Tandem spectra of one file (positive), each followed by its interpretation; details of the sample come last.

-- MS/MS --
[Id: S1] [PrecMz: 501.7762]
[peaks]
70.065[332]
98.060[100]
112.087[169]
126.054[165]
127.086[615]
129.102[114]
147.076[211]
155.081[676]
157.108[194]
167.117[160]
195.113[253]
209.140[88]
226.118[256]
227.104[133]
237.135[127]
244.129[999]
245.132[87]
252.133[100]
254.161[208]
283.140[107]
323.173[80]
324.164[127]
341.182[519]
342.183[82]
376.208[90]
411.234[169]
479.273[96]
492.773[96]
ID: Low-mass fragments fit 70.065 C4H8N+. Possible markers: 70.065 (proline immonium). Retention 1.8 min.

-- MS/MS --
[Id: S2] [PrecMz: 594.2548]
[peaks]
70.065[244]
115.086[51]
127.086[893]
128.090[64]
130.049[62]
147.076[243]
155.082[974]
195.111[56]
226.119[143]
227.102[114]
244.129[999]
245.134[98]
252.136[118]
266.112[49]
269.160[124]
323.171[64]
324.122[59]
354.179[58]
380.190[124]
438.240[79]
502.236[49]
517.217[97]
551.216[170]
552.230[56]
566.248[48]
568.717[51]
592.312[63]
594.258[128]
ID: Low-mass fragments fit 115.086 C5H11N2O+, 70.065 C4H8N+. Possible markers: 70.065 (proline immonium). Retention 1.8 min.

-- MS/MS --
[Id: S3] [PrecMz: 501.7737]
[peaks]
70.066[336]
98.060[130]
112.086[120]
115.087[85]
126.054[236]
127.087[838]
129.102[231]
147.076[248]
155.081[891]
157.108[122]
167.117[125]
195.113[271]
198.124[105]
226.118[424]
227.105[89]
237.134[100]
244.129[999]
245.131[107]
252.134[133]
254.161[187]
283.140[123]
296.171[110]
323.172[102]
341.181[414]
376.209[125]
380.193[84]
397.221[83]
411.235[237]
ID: Low-mass fragments fit 115.087 C5H11N2O+, 70.066 C4H8N+. Possible markers: 70.066 (proline immonium). Retention 1.8 min.

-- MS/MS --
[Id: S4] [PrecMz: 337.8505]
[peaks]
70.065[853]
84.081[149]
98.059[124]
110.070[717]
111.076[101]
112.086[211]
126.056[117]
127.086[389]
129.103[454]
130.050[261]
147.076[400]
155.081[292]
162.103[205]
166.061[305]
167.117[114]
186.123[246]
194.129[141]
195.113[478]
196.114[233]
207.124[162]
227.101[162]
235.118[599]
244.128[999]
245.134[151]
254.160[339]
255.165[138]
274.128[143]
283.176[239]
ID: Low-mass fragments fit 84.081 C5H10N+, 70.065 C4H8N+. Possible markers: 70.065 (proline immonium). Retention 1.8 min.

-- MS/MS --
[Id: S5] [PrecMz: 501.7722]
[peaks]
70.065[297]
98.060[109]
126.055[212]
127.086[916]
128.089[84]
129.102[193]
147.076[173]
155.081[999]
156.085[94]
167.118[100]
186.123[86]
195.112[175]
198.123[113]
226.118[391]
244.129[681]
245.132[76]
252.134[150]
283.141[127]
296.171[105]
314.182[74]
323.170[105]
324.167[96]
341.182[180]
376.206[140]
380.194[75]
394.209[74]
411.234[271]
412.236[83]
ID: Low-mass fragments fit 70.065 C4H8N+. Possible markers: 70.065 (proline immonium). Retention 1.8 min.

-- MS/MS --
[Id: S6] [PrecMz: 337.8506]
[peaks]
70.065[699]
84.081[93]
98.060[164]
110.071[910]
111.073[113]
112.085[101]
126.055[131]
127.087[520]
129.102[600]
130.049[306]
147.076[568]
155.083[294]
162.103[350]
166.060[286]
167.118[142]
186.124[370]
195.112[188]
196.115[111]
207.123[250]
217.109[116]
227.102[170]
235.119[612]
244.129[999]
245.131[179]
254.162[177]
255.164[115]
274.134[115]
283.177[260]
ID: Low-mass fragments fit 84.081 C5H10N+, 70.065 C4H8N+. Possible markers: 70.065 (proline immonium). Retention 1.8 min.

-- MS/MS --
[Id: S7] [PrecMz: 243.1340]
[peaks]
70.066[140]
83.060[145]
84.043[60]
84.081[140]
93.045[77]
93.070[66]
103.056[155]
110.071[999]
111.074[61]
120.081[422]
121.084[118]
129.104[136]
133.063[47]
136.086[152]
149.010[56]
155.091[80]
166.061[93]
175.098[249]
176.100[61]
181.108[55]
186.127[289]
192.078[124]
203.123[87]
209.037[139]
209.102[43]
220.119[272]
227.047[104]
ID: Ion formula probably C11H19N2O4+. This ion alone may not settle the call. Retention 1.9 min.
Annotated peaks: 70.066 = C4H8N+ (C7H11NO4 lost); 83.060 = C4H7N2+ (C7H12O4 lost); 84.043 = C4H6NO+ (C7H13NO3 lost); 84.081 = C5H10N+ (C6H9NO4 lost); 93.045 = C5H5N2+ (C6H14O4 lost); 93.070 = C7H9+ (C4H10N2O4 lost); 103.056 = C8H7+ (C3H12N2O4 lost); 120.081 = C8H10N+ (C3H9NO4 lost); 129.104 = C6H13N2O+ (C5H6O3 lost); 133.063 = C4H9N2O3+ (C7H10O lost); 175.098 = C8H15O4+ (C3H4N2 lost)

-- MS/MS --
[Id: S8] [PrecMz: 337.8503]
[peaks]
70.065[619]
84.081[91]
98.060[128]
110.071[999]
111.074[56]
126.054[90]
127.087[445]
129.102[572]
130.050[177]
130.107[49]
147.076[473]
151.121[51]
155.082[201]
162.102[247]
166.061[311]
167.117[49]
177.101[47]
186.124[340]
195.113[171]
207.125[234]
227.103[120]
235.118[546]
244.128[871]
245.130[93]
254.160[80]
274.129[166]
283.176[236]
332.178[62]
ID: Low-mass fragments fit 84.081 C5H10N+, 70.065 C4H8N+. Possible markers: 70.065 (proline immonium). Retention 1.9 min.

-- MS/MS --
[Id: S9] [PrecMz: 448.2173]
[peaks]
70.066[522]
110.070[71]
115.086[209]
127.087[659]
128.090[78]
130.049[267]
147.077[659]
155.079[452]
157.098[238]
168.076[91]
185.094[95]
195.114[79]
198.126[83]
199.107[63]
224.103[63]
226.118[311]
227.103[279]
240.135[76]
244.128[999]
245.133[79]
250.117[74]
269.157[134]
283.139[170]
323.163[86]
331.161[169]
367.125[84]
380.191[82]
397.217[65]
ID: Low-mass fragments fit 115.086 C5H11N2O+, 70.066 C4H8N+. Possible markers: 70.066 (proline immonium). Retention 1.9 min.

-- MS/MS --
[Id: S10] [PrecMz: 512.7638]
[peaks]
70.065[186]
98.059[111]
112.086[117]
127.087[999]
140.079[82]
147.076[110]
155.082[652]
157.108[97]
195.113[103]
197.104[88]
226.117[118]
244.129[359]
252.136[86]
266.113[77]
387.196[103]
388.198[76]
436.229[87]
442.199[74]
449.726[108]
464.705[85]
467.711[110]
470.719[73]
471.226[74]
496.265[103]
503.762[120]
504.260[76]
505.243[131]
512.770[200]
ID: Low-mass fragments fit 70.065 C4H8N+. Possible markers: 70.065 (proline immonium). Retention 2.0 min.

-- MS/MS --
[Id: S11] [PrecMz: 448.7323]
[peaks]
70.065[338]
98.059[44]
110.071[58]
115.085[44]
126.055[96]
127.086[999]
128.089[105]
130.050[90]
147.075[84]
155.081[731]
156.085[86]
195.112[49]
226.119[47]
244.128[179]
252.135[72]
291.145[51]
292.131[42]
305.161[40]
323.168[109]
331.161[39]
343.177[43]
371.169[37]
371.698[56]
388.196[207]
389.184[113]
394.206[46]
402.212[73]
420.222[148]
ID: Low-mass fragments fit 147.075 C5H11N2O3+, 70.065 C4H8N+. Possible markers: 70.065 (proline immonium). Retention 2.0 min.

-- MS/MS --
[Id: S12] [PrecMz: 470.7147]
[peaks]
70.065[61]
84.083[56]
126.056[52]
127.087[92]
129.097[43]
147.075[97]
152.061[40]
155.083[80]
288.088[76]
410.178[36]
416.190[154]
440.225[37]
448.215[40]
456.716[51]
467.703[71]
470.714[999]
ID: Low-mass fragments fit 147.075 C5H11N2O3+, 84.083 C5H10N+, 70.065 C4H8N+. Possible markers: 84.083 (lysine or pipecolate immonium), 70.065 (proline immonium). Retention 2.0 min.

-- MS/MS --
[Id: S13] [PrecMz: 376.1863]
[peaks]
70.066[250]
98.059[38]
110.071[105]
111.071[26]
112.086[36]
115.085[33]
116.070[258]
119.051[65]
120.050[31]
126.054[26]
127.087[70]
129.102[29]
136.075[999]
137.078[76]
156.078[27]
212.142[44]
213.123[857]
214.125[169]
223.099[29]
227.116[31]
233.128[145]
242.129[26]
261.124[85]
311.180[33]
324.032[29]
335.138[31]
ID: [M+H]+ of C19H25N3O5; probably Tyr-Pro-Pro, NC(Cc1ccc(O)cc1)C(=O)N1CCCC1C(=O)N1CCCC1C(=O)O or a near isomer. Class: Polypeptides. Retention 2.0 min.
Ranked candidates for C19H25N3O5 [M+H]+: 0.72 Tyr-Pro-Pro, NC(Cc1ccc(O)cc1)C(=O)N1CCCC1C(=O)N1CCCC1C(=O)O; 0.28 none of these
Annotated peaks: 70.066 = C4H8N+; 110.071 = C5H8N3+; 116.070 = C5H10NO2+; 119.051 = C8H7O+; 127.087 = C6H11N2O+; 136.075 = C8H10NO+; 213.123 = C10H17N2O3+ (C9H9NO2 lost); 233.128 = C13H17N2O2+ (C6H9NO3 lost); 261.124 = C14H17N2O3+ (C5H9NO2 lost)

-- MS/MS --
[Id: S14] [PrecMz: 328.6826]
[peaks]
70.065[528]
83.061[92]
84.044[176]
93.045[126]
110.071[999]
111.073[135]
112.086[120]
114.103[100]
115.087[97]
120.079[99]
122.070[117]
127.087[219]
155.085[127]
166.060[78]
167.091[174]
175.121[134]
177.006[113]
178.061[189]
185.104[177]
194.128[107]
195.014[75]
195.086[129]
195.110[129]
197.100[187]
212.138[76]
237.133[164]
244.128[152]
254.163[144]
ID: Low-mass fragments fit 115.087 C5H11N2O+, 70.065 C4H8N+. Possible markers: 70.065 (proline immonium). Retention 2.1 min.

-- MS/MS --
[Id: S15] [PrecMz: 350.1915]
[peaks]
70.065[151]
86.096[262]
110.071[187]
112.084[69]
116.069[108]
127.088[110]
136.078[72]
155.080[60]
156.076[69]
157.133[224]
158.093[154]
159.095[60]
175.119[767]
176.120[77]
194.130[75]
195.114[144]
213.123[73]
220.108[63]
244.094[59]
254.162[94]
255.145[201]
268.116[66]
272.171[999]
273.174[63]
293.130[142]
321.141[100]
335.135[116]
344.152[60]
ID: Low-mass fragments fit 116.069 C5H10NO2+, 86.096 C5H12N+, 70.065 C4H8N+. Possible markers: 86.096 (leucine or isoleucine immonium), 70.065 (proline immonium). Retention 2.1 min.

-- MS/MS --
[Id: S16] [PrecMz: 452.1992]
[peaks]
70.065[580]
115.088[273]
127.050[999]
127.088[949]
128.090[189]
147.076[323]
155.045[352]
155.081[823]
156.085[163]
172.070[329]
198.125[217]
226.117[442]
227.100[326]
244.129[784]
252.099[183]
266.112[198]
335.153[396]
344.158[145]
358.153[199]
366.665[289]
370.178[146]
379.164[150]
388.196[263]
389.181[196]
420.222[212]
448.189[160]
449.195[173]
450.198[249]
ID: Low-mass fragments fit 115.088 C5H11N2O+, 70.065 C4H8N+. Possible markers: 70.065 (proline immonium). Retention 2.1 min.

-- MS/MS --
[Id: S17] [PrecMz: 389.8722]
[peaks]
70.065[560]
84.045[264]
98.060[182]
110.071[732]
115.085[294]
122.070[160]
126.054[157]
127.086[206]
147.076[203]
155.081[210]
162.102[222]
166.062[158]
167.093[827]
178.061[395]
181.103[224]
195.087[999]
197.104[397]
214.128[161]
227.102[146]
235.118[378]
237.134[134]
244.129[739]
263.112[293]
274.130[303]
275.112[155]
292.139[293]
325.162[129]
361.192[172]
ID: Low-mass fragments fit 115.085 C5H11N2O+, 70.065 C4H8N+. Possible markers: 70.065 (proline immonium). Retention 2.2 min.

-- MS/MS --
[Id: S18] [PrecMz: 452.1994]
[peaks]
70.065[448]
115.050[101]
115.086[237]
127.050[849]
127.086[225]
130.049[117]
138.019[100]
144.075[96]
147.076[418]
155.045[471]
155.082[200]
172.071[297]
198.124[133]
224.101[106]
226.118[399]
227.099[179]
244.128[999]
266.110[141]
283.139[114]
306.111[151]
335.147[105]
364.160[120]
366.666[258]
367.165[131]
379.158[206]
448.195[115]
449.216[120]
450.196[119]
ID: Ranked ion formulas (unconfirmed): C25H30N3O3S+, score 0.08. Low-mass fragments fit 115.086 C5H11N2O+, 70.065 C4H8N+. Possible markers: 70.065 (proline immonium). Retention 2.2 min.

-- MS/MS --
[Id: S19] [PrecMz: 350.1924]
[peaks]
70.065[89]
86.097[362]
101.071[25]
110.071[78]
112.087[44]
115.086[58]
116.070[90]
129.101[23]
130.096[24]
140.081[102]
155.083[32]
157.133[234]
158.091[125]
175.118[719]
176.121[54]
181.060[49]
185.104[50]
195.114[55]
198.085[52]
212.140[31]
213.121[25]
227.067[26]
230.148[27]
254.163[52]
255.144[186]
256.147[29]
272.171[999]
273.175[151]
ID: Low-mass fragments fit 116.070 C5H10NO2+, 115.086 C5H11N2O+, 86.097 C5H12N+, 70.065 C4H8N+. Possible markers: 86.097 (leucine or isoleucine immonium). Retention 2.2 min.

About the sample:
Source: Homo sapiens
Mass spectrometer: maXis
Extract: methanol
Material: saliva
Time: time point 9
Study: SEED - Saliva Metabolomics
Tags: SEED, Saliva
Repository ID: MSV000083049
